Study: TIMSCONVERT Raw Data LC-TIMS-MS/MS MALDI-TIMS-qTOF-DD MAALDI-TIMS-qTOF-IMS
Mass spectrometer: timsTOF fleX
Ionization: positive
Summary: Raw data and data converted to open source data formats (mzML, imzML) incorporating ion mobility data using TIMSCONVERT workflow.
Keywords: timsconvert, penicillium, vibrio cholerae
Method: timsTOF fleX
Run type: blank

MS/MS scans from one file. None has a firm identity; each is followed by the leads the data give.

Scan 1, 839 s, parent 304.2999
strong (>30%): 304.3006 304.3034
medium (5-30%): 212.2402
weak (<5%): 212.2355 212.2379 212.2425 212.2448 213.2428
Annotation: Ion formula probably C21H38N+.

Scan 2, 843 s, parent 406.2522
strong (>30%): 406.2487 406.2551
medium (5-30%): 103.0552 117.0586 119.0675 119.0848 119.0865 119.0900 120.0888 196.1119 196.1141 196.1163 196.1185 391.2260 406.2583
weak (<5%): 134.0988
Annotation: Likely diAMS, CC(C)(c1ccccc1)c1ccc(Nc2ccc(C(C)(C)c3ccccc3)cc2)cc1 (C30H31N, [M+H]+). Estimated probability 0.83.
Annotated peaks: 103.0552 = C8H7+; 119.0848 = C9H11+; 119.0865 = C9H11+; 196.1119 = C14H14N+; 406.2487 = precursor; 406.2551 = precursor

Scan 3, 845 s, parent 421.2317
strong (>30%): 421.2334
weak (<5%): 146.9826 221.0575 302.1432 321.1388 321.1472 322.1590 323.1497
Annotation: [M+Na]+ of C18H39O7P; best candidate, uncertain: Tri(butoxyethyl)phosphate, CCCCOCCOP(=O)(OCCOCCCC)OCCOCCCC. Class: Organic phosphoric acids and derivatives. Estimated probability 0.64.
Chance of each structure for C18H39O7P [M+Na]+: Tri(butoxyethyl)phosphate, CCCCOCCOP(=O)(OCCOCCCC)OCCOCCCC: 0.68; none of these: 0.32

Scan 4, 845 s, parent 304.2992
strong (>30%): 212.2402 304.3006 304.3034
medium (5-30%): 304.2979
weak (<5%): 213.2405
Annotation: [M]+ of C21H38N: Benzododecinium, CCCCCCCCCCCC[N+](C)(C)Cc1ccccc1, or an isomer much like it.

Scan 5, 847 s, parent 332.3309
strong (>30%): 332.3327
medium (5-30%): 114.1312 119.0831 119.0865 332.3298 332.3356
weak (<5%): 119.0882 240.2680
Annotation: Tentatively Benzyl-dimethyl-tetradecylammonium, CCCCCCCCCCCCCC[N+](C)(C)Cc1ccccc1 or a related isomer (C23H42N, [M]+). A better scan would help confirm this. Estimated probability 0.52.
Chance of each structure for C23H42N [M]+: Benzyl-dimethyl-tetradecylammonium, CCCCCCCCCCCCCC[N+](C)(C)Cc1ccccc1: 0.52; none of these: 0.48
Annotated peaks: 119.0865 = C9H11+; 240.2680 = C16H34N+; 332.3298 = precursor; 332.3327 = precursor

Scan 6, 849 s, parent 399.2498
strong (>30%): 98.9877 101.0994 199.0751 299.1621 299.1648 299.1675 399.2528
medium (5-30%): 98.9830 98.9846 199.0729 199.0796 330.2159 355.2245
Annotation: Composition C18H40O7P+; not identified further.

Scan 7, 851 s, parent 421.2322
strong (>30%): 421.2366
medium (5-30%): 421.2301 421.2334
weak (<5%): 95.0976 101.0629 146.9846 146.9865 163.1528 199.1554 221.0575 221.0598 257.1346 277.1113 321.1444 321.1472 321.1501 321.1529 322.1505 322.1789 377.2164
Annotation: Ion formula probably C18H39NaO7P+.

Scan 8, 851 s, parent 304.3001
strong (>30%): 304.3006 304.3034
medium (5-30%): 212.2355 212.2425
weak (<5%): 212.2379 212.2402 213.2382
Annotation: Composition C21H38N+; not identified further. A better scan would help confirm this.

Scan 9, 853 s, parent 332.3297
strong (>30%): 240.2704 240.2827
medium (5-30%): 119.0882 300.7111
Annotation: Tentatively Benzyl-dimethyl-tetradecylammonium, CCCCCCCCCCCCCC[N+](C)(C)Cc1ccccc1 or a related isomer (C23H42N, [M]+). Estimated probability 0.57.
Chance of each structure for C23H42N [M]+: Benzyl-dimethyl-tetradecylammonium, CCCCCCCCCCCCCC[N+](C)(C)Cc1ccccc1: 0.57; none of these: 0.43
Annotated peaks: 240.2704 = C16H34N+

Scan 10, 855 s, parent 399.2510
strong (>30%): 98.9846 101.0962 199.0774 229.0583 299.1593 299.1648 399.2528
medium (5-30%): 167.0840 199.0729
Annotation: [M+H]+ of C18H39O7P; best candidate, uncertain: Tri(butoxyethyl)phosphate, CCCCOCCOP(=O)(OCCOCCCC)OCCOCCCC. Estimated probability 0.56.
Chance of each structure for C18H39O7P [M+H]+: Tri(butoxyethyl)phosphate, CCCCOCCOP(=O)(OCCOCCCC)OCCOCCCC: 0.56; tris(3-propoxypropyl) phosphate, CCCOCCCOP(=O)(OCCCOCCC)OCCCOCCC: 0.10; tris(3-hydroxyhexyl) phosphate, CCCC(O)CCOP(=O)(OCCC(O)CCC)OCCC(O)CCC: 0.04; tris(4-ethoxybutyl) phosphate, CCOCCCCOP(=O)(OCCCCOCC)OCCCCOCC: 0.04; tris(pentoxymethyl) phosphate, CCCCCOCOP(=O)(OCOCCCCC)OCOCCCCC: 0.03; none of these: 0.23
Annotated peaks: 98.9846 = H4O4P+; 101.0962 = C6H13O+; 199.0729 = C6H16O5P+; 299.1593 = C12H28O6P+; 399.2528 = precursor

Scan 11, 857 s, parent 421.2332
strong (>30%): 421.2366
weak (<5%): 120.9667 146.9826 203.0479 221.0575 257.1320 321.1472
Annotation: Composition C18H39NaO7P+; not identified further.

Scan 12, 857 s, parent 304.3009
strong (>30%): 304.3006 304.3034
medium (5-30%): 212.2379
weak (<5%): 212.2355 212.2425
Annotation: Ion formula probably C21H38N+. Estimated probability 0.68.
Annotated peaks: 212.2355 = C14H30N+; 212.2379 = C14H30N+; 304.3006 = precursor; 304.3034 = precursor

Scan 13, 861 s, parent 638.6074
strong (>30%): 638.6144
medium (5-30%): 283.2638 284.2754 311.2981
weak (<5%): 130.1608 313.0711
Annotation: Ion formula probably C40H80NO4+.

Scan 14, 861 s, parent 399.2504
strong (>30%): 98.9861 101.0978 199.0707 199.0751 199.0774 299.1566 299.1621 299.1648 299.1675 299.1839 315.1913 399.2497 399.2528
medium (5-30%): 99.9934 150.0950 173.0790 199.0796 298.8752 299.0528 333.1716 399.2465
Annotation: Ion formula probably C18H40O7P+.

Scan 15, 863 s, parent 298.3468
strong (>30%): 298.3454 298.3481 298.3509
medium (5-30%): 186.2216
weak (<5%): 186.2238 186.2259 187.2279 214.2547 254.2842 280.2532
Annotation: Ion formula probably C20H44N+. Estimated probability 0.90.
Annotated peaks: 186.2216 = C12H28N+; 214.2547 = C14H32N+; 254.2842 = C17H36N+; 298.3454 = precursor; 298.3481 = precursor

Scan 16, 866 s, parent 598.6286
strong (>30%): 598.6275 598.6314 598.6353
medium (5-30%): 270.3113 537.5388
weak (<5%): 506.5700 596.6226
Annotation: Reads as inorganic or metal-containing ion. Estimated probability 0.65.
